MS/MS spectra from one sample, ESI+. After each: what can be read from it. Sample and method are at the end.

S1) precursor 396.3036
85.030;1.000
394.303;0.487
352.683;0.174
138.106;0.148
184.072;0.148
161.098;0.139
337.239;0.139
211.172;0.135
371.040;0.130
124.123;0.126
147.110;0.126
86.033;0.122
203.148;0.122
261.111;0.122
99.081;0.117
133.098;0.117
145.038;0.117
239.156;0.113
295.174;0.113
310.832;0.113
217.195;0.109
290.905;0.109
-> Fragments with one fitting formula: 85.030 C4H5O2+. RT = 5.5 min

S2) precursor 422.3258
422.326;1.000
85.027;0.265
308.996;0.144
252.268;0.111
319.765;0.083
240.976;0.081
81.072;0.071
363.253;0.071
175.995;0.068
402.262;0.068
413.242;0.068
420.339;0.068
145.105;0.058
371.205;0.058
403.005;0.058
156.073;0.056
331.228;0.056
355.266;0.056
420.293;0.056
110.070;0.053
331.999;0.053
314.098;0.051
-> Ion formula probably C25H44NO4+. RT = 5.8 min

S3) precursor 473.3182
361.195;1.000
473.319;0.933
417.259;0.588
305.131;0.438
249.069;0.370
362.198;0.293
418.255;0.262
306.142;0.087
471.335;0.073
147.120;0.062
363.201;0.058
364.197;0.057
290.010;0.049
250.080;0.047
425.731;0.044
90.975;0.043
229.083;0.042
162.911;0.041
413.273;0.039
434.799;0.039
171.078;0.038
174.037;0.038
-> Ion formula probably C29H46O3P+. A better scan would help confirm this. RT = 8.3 min

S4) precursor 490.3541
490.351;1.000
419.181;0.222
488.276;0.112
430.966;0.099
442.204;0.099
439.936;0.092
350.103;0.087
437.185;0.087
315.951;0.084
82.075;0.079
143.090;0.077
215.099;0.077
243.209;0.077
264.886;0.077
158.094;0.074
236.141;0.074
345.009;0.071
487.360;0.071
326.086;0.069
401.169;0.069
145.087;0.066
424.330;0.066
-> Not annotated. RT = 5.6 min

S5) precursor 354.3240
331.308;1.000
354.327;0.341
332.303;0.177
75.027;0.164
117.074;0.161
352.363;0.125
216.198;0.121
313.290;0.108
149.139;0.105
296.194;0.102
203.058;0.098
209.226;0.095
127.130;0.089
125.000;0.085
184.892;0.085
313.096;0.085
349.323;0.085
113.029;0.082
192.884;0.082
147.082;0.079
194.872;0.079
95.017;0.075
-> Fragments with one fitting formula: 149.139 C5H17N4O+. RT = 8.1 min

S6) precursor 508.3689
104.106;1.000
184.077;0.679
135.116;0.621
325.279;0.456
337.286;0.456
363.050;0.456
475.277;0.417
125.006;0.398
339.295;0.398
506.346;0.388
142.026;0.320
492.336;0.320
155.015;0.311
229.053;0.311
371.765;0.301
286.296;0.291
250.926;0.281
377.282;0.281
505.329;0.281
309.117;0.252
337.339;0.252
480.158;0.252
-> Fragments with one fitting formula: 135.116 C10H15+, 104.106 C5H14NO+. Often a marker: 104.106 (choline); isomers are possible. RT = 6.8 min

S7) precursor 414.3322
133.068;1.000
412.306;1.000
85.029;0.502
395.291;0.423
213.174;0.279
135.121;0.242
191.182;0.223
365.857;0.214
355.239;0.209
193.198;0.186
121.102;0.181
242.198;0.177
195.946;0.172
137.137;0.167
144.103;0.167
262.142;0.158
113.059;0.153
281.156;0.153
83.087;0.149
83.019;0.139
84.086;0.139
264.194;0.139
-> Fragments with one fitting formula: 144.103 C7H14NO2+, 121.102 C9H13+, 85.029 C4H5O2+, 83.087 C6H11+. RT = 5.4 min

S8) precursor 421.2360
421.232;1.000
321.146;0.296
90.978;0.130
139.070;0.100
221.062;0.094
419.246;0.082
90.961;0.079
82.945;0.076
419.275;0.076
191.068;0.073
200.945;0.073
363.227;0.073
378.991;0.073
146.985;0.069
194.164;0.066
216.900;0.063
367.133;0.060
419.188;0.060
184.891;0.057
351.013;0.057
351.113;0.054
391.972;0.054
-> Ion formula probably C18H39NaO7P+. A better scan would help confirm this. RT = 9.5 min

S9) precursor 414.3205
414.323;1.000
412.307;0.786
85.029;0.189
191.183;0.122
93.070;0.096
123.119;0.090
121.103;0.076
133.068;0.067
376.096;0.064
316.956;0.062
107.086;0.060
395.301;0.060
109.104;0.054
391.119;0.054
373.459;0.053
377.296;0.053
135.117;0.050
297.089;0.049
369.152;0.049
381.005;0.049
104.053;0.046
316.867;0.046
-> Ion formula probably C23H44NO5+. The call may need more than this one scan. RT = 5.3 min

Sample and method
Species: Homo sapiens
Acquired on: impact
Clinical group: healthy
Material: feces
Method: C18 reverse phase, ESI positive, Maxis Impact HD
Time: day 2
Extract: ethanol-water (9:1)
Study: Malawi Legume Study
Tags: Stool, metabolomics
MassIVE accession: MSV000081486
